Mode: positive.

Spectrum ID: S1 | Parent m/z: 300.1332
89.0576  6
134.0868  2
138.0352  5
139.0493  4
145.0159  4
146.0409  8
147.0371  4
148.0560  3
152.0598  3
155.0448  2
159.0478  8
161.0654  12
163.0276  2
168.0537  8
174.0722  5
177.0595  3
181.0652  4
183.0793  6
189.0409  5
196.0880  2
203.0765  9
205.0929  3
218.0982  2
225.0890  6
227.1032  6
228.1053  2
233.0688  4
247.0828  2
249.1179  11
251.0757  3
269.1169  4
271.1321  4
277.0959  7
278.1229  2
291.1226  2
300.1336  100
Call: Best ion formula, uncertain: C16H18N3O3+. A better scan would help confirm this. It comes off at 2.9 min.

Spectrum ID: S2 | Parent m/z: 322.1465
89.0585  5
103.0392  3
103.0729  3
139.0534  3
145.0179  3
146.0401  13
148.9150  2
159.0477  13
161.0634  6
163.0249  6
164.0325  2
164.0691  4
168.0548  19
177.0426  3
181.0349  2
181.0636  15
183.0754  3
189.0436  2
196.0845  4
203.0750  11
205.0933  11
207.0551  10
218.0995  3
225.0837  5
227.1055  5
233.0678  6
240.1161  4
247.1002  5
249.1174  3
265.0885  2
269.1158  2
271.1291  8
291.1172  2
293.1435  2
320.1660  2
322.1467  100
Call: Fragments with one fitting formula: 103.0392 C4H7O3+, 89.0585 C4H9O2+. Possible markers: 89.0585 (polyethylene glycol unit). It comes off at 3.0 min.

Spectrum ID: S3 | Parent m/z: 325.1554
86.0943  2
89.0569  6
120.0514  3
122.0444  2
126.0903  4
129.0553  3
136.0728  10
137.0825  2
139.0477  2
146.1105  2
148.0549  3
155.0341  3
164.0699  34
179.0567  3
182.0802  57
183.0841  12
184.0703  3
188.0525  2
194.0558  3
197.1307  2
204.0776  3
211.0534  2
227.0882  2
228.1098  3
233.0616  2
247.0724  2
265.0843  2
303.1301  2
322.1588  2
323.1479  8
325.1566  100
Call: Formula candidates: C16H22FN2O4+ (score 0.70, explains 59%). The first would be C16H21FN2O4 as [M+H]+. Assuming C16H22FN2O4+: fragments: 182.0802 C9H12NO3+, 164.0699 C9H10NO2+, 155.0341 C7H7O4+, 148.0549 C9H7FN+, 126.0903 C7H12NO+, 122.0444 C3H8NO4+. It comes off at 3.0 min.

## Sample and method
Source: Homo sapiens
Instrument: maXis
Study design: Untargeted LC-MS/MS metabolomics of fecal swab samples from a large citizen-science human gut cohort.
Clinical group: unhealthy (not otherwise specified)
Material: feces
Extract: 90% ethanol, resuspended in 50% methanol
Data set: AmericanGut3K dataset
